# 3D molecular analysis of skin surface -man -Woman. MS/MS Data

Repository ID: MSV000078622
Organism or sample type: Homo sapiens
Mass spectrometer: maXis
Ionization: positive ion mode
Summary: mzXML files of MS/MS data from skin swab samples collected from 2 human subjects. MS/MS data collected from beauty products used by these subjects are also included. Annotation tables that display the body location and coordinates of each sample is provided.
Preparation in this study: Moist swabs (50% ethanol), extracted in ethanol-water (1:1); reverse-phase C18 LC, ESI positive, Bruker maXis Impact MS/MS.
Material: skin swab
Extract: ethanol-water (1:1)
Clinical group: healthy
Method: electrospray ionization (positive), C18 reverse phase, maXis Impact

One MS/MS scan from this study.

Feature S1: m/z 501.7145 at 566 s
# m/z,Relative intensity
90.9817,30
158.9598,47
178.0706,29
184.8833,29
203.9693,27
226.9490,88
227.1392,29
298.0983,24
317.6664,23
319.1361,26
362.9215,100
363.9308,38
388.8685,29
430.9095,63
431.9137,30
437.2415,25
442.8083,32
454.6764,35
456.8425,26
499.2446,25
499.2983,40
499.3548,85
Likely inorganic or metal-containing ion.
